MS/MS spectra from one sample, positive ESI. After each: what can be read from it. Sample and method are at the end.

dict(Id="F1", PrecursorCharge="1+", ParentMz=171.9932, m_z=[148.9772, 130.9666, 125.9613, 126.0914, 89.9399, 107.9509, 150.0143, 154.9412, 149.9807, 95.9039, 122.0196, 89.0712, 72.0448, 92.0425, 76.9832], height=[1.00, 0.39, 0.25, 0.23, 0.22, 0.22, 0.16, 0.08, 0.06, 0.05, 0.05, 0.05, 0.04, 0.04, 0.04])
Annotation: Likely inorganic or metal-containing ion. Eluted at 117 s.

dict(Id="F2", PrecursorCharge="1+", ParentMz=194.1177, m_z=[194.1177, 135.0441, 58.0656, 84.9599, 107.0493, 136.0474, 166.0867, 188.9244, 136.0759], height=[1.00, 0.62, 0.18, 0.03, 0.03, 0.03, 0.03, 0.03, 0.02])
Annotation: Tentatively (4-carboxyphenyl)methyl-trimethylazanium, C[N+](C)(C)Cc1ccc(C(=O)O)cc1 (C11H16NO2, [M]+). Eluted at 125 s.
Fragment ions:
- 58.0656 = C3H8N+
- 107.0493 = C7H7O+ (C4H9NO lost)
- 135.0441 = C8H7O2+ (C3H9N lost)
- 166.0867 = C9H12NO2+ (C2H4 lost)
- 194.1177 = precursor
Ranked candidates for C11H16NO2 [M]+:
- 0.57 (4-carboxyphenyl)methyl-trimethylazanium, C[N+](C)(C)Cc1ccc(C(=O)O)cc1
- 0.06 (3-carboxyphenyl)methyl-trimethylazanium, C[N+](C)(C)Cc1cccc(C(=O)O)c1
- 0.37 none of these

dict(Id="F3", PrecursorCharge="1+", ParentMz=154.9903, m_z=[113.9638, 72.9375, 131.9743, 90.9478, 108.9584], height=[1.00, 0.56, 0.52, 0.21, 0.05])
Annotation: Likely inorganic or metal-containing ion. Eluted at 117 s.

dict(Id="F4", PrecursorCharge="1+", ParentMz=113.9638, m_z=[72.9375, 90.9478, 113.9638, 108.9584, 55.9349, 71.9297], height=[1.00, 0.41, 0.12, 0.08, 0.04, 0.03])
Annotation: Likely iron adduct ion: FeC2H4NO+. Eluted at 140 s.

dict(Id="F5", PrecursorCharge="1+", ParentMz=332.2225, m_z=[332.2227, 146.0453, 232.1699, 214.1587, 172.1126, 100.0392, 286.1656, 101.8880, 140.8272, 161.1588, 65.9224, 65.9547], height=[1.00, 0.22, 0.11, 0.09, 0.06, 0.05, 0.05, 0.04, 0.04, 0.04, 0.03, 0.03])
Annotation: Best ion formula, uncertain: C20H30NO3+. A better scan would help confirm this. Eluted at 144 s.

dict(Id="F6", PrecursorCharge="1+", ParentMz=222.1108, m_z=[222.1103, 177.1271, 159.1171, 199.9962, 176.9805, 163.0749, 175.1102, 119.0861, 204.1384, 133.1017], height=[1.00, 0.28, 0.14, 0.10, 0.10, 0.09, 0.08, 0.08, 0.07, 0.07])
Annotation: Best ion formula, uncertain: C10H17NNaO3+. Another ion of the same compound would help confirm this. Eluted at 150 s.

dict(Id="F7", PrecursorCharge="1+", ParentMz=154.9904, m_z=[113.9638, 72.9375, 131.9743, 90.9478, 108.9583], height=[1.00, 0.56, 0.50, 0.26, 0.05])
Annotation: Likely inorganic or metal-containing ion. Eluted at 148 s.

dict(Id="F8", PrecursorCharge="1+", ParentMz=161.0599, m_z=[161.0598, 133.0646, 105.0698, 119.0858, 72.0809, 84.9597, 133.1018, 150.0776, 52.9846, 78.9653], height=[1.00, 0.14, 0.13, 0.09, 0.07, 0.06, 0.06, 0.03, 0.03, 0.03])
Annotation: Composition C10H9O2+; not identified further. Eluted at 139 s.

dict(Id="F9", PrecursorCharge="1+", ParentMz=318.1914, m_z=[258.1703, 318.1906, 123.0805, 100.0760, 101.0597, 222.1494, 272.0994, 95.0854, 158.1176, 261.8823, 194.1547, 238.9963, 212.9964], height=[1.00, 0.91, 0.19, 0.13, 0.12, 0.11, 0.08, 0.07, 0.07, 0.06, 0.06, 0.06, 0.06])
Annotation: Best ion formula, uncertain: C15H28NO6+. Eluted at 133 s.
Fragment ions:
- 95.0854 = C7H11+
- 100.0760 = C5H10NO+
- 101.0597 = C5H9O2+
- 123.0805 = C8H11O+
- 158.1176 = C8H16NO2+
- 194.1547 = C12H20NO+
- 222.1494 = C13H20NO2+ (C2H8O4 lost)
- 258.1703 = C13H24NO4+ (C2H4O2 lost)
- 318.1906 = precursor

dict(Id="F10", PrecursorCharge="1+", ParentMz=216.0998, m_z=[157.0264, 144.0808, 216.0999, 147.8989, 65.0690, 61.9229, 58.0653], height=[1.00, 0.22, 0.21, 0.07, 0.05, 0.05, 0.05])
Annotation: Composition C11H15NNaO2+; not identified further. A better scan would help confirm this. Eluted at 113 s.
Fragment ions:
- 58.0653 = C3H8N+
- 144.0808 = C10H10N+ (CH5NaO2 lost)
- 157.0264 = C8H6NaO2+ (C3H9N lost)
- 216.0999 = precursor

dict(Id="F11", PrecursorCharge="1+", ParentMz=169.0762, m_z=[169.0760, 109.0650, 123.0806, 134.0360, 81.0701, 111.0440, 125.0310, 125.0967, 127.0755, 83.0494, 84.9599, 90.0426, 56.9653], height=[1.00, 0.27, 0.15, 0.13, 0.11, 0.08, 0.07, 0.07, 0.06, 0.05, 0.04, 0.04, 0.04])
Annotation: Low-mass fragments fit 81.0701 C6H9+. Eluted at 141 s.

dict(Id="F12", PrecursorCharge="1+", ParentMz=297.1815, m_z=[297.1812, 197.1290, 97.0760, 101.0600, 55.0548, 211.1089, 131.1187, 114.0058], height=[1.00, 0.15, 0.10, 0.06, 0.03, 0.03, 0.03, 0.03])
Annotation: Best ion formula, uncertain: C15H25N2O4+. A better scan would help confirm this. Eluted at 116 s.
Fragment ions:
- 55.0548 = C4H7+
- 97.0760 = C5H9N2+
- 101.0600 = C5H9O2+
- 114.0058 = C3H2N2O3+•
- 131.1187 = C6H15N2O+
- 197.1290 = C10H17N2O2+
- 211.1089 = C10H15N2O3+ (C5H10O lost)
- 297.1812 = precursor

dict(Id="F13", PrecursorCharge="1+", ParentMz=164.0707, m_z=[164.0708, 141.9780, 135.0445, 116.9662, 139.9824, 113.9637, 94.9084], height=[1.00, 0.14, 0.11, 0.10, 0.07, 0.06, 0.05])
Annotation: Composition C9H10NO2+; not identified further. A better scan would help confirm this. Eluted at 116 s.

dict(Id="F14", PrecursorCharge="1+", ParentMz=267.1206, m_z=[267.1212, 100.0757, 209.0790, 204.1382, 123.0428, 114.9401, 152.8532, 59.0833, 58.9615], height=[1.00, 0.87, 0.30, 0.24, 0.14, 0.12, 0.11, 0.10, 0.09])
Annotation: Best ion formula, uncertain: C12H20NaO5+. Another ion of the same compound would help confirm this. Eluted at 150 s.

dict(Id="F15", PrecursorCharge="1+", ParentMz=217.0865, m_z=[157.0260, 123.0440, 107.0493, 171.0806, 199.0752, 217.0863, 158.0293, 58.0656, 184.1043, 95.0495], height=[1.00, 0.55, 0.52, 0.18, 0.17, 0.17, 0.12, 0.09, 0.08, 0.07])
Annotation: Best ion formula, uncertain: C13H13O3+. Eluted at 149 s.
Fragment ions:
- 95.0495 = C6H7O+
- 107.0493 = C7H7O+
- 123.0440 = C7H7O2+ (C6H6O lost)
- 171.0806 = C12H11O+ (CH2O2 lost)
- 199.0752 = C13H11O2+ (H2O lost)
- 217.0863 = precursor

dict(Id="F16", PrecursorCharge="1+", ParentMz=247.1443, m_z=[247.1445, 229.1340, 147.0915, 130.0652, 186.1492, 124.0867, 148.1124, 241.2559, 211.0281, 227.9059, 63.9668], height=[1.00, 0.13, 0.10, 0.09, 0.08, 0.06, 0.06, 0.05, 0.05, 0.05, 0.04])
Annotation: Composition C14H19N2O2+; not identified further. A better scan would help confirm this. Eluted at 143 s.
Fragment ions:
- 130.0652 = C9H8N+
- 147.0915 = C9H11N2+
- 148.1124 = C10H14N+ (C4H5NO2 lost)
- 229.1340 = C14H17N2O+ (H2O lost)
- 247.1445 = precursor

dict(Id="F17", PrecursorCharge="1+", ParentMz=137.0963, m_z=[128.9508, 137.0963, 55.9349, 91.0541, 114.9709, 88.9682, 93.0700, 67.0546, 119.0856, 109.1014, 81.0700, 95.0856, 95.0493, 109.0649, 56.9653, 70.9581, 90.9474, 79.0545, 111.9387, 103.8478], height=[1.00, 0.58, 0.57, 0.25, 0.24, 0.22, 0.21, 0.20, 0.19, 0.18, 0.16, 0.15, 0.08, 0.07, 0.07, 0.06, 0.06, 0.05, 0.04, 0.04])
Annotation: Composition C9H13O+; not identified further. Eluted at 146 s.

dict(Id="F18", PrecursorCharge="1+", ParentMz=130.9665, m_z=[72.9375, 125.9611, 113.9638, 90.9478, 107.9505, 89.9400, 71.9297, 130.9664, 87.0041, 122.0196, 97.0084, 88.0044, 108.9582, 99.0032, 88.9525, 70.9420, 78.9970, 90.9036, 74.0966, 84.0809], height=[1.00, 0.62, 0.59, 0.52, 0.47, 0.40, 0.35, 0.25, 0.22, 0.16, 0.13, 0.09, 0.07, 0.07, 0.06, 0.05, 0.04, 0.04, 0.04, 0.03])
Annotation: Likely inorganic or metal-containing ion. Eluted at 121 s.

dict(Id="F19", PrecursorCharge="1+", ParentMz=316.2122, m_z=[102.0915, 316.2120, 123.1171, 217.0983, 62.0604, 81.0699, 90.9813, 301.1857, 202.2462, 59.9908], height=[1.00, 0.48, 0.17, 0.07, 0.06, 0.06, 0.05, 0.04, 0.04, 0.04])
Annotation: Likely formula C16H29NO5 ([M+H]+, ion C16H30NO5+). Eluted at 116 s.
Fragment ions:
- 62.0604 = C2H8NO+
- 81.0699 = C6H9+
- 102.0915 = C5H12NO+
- 123.1171 = C9H15+
- 316.2120 = precursor
Ranked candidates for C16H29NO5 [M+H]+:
- 0.11 COC(=O)CCC(=O)OCCN1C(C)(C)CC(O)CC1(C)C
- 0.03 CC1(C)CC(OC(=O)CCCC(=O)O)CC(C)(C)N1CCO (in silico)
- 0.03 COC(=O)CCC(=O)OC1CC(C)(C)N(CCO)C(C)(C)C1 (in silico)
- 0.83 none of these

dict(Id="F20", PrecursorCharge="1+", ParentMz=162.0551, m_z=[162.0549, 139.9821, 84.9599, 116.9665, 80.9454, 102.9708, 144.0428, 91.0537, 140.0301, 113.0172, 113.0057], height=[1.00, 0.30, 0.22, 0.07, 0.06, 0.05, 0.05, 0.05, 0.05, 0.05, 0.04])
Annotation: Likely magnesium adduct ion: MgC3H12N3OS+. Eluted at 128 s.

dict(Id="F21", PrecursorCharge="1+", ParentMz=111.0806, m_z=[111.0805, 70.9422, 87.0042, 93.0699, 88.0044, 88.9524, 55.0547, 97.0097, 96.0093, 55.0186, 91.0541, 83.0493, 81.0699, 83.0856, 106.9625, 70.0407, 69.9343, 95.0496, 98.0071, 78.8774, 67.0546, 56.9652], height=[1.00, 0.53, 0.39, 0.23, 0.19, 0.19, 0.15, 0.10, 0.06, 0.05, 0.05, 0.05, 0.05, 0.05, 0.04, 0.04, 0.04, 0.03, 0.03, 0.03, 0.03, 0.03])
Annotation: Composition C7H11O+; not identified further. Eluted at 136 s.

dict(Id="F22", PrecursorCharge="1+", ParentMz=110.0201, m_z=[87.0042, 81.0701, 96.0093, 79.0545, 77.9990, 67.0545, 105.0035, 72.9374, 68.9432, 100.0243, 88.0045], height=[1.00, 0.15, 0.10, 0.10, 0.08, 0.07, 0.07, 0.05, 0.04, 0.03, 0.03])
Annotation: Likely magnesium adduct ion: MgC2H4N3O+. A better scan would help confirm this. Eluted at 131 s.

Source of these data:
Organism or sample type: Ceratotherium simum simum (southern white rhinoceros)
Mass spectrometer: Q Exactive
Sample metadata: material: feces; method: C18 reverse phase, positive ESI, Q Exactive; sex: female; latitude and longitude as deposited: 32.88 N, 117.23 W; health: healthy; extract: methanol-water (1:1); setting: zoo
Dataset: SD Zoo - Rhino fecal samples 2019
